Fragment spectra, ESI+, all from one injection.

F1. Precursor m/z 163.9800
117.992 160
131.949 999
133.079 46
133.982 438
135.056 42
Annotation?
Probably not a sample metabolite as such: iron adduct ion, FeC6H6NO+. It comes off at 562 s.

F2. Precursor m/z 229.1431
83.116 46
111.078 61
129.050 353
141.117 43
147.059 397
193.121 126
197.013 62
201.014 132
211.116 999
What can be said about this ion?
Tentative composition C12H21O4+. A better scan would help confirm this. Some main peaks are unassigned, so the spectrum may be mixed. It comes off at 563 s.

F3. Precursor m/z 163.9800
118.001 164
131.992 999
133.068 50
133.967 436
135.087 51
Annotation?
Reads as inorganic or metal-containing ion. A better scan would help confirm this. It comes off at 563 s.

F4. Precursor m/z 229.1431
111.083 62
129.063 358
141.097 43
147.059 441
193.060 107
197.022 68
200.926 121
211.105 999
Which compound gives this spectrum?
Tentative composition C12H21O4+. A better scan would help confirm this. Some main peaks are unassigned, so the spectrum may be mixed. It comes off at 564 s.

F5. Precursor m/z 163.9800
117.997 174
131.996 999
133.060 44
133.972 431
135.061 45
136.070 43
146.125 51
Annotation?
Reads as inorganic or metal-containing ion. A better scan would help confirm this. It comes off at 564 s.

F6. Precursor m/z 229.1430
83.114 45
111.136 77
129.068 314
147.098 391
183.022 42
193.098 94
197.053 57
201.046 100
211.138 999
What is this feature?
Tentative composition C12H21O4+. A better scan would help confirm this. Some main peaks are unassigned, so the spectrum may be mixed. It comes off at 565 s.

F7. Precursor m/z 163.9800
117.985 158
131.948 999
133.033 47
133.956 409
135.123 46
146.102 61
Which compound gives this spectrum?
Probably not a sample metabolite as such: iron adduct ion, FeC6H6NO+. A better scan would help confirm this. It comes off at 565 s.

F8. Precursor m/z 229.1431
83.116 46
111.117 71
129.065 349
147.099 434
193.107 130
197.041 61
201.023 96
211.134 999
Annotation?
Tentative composition C12H21O4+. A better scan would help confirm this. It comes off at 566 s.
Fragment ions: 111.117 C8H15+; 211.134 C12H19O3+ (loss of H2O)

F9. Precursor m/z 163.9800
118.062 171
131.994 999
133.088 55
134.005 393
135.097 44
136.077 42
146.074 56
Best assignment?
Reads as inorganic or metal-containing ion. A better scan would help confirm this. It comes off at 566 s.

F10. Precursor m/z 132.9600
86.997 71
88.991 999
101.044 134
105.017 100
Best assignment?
Reads as inorganic or metal-containing ion. A better scan would help confirm this. It comes off at 567 s.

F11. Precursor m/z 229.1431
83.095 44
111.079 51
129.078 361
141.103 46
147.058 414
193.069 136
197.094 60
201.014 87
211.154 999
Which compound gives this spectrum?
Tentative composition C12H21O4+. A better scan would help confirm this. Some main peaks are unassigned, so the spectrum may be mixed. It comes off at 567 s.

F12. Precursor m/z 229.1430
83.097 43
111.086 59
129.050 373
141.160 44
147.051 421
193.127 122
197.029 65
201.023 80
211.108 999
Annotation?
Tentative composition C12H21O4+. A better scan would help confirm this. Some main peaks are unassigned, so the spectrum may be mixed. It comes off at 568 s.

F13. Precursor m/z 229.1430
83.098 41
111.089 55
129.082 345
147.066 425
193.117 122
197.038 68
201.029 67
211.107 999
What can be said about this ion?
Composition C12H21O4+; not identified further. A better scan would help confirm this. Some main peaks are unassigned, so the spectrum may be mixed. It comes off at 569 s.

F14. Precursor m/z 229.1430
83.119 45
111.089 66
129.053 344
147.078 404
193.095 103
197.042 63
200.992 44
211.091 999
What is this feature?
Tentative composition C12H21O4+. A better scan would help confirm this. Some main peaks are unassigned, so the spectrum may be mixed. It comes off at 570 s.

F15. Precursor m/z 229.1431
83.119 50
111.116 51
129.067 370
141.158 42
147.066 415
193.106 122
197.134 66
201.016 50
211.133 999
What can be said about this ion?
Tentative composition C12H21O4+. A better scan would help confirm this. It comes off at 571 s.
Fragment ions: 111.116 C8H15+; 147.066 C6H11O4+ (loss of C6H10); 211.133 C12H19O3+ (loss of H2O)

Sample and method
Organism: Homo sapiens
Mass spectrometer: LTQ Orbitrap Velos (Thermo Scientific)
Study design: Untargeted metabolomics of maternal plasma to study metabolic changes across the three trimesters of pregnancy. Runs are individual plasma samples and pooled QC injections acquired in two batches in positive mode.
Material: maternal plasma
Data set: MetaboLights MTBLS146 - GNPS Pregnancy-Induced Metabolic Phenotype Variations in Maternal Plasma
Accession: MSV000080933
